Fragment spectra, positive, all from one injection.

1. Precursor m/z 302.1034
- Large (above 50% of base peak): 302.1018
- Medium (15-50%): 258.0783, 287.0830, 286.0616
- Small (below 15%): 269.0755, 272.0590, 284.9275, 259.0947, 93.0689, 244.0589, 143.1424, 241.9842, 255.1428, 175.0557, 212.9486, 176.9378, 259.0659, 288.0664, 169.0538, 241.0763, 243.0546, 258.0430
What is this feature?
Best ion formula, uncertain: C16H16NO5+. A better scan would help confirm this. RT = 5.6 min

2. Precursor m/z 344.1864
- Large (above 50% of base peak): 242.1173 [C15H16NO2+], 344.1858 [precursor]
- Small (below 15%): 260.1284 [C15H18NO3+ loss of C5H8O], 200.0713 [C12H10NO2+], 286.0666, 243.1215, 188.0721, 224.1070 [C15H14NO+], 287.0670, 244.1280, 162.0524, 163.0764, 133.0628, 176.0753, 227.0909, 175.0406, 201.1103, 213.0871, 166.0652, 226.0825, 85.0512, 160.0757
Annotation?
Best ion formula, uncertain: C20H26NO4+. A better scan would help confirm this. Confidence 0.88. RT = 5.5 min

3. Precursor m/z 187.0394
- Large (above 50% of base peak): 187.0390 [precursor]
- Medium (15-50%): 131.0494 [C9H7O+ loss of C2O2]
- Small (below 15%): 159.0474, 185.0581, 115.0526, 153.1855, 103.0572, 132.0541, 160.0486, 133.0721, 143.0500 [C10H7O+ loss of CO2], 162.0574, 123.1176, 131.0829, 174.0638, 133.0571, 116.0672, 162.9655, 123.0801
Annotation?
Ion C11H7O3+, likely [M+H]+ of C11H6O3; structure open. Likely class: Coumarins and derivatives. A better scan would help confirm this. Confidence 0.81. RT = 5.5 min.
Structure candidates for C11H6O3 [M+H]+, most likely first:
18% angelicin, O=c1ccc2ccc3occc3c2o1
9% Pseudoisopsoralen, O=c1ccc2ccc3ccoc3c2o1
7% Psoralen, O=c1ccc2cc3ccoc3cc2o1
7% pyrano[3,2-b][1]benzofuran-2-one, O=c1ccc2oc3ccccc3c2o1
6% furo[2,3-f]chromen-9-one, O=c1ccoc2ccc3ccoc3c12
53% not listed

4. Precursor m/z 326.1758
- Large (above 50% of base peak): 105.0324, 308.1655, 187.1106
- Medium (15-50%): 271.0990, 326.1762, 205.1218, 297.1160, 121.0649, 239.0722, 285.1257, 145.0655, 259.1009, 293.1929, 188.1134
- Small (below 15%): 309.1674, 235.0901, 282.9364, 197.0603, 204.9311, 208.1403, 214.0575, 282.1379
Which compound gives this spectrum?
Ion C20H24NO3+, likely [M+H]+ of C20H23NO3; structure open. RT = 5.4 min

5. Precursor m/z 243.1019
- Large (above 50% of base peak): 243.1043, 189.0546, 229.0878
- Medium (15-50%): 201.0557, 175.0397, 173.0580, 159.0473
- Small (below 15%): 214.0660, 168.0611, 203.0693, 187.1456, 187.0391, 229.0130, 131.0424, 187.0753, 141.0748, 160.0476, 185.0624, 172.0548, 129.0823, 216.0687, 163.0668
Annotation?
Precursor loses C3H6 to 201.0557, C4H8 to 187.0391, C5H8 to 175.0397. RT = 5.4 min

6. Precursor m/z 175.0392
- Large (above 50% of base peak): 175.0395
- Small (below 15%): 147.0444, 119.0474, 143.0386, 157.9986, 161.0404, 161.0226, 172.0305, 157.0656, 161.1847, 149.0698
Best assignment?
Tentatively 5-Hydroxy-1,4-naphthoquinone, O=C1C=CC(=O)c2c(O)cccc21 (C10H6O3, [M+H]+). RT = 5.5 min

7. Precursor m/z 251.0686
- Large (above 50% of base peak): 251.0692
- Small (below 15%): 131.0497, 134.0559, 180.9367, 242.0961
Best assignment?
Best ion formula, uncertain: C14H12NaO3+. Another ion of the same compound would help confirm this. RT = 5.4 min

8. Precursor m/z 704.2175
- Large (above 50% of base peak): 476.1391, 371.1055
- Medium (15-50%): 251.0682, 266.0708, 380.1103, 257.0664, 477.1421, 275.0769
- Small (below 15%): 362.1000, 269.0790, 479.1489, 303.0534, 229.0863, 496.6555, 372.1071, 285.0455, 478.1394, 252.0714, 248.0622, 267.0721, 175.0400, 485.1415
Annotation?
Precursor loses C12H20O10 to 380.1103. Formula candidates: C26H43NO19P+ (score 0.18, explains 97%). RT = 5.5 min

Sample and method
Source: Citrus sinensis
Instrument: maXis 4G
Study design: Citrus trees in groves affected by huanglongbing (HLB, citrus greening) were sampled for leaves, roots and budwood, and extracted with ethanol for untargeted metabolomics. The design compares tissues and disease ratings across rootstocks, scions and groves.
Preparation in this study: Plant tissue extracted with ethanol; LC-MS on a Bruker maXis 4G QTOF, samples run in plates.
Material: Roots
Health: Sick
Strain: Valencia
Genotype: rootstock: Swingle
Hlb disease rating: 4
Dataset: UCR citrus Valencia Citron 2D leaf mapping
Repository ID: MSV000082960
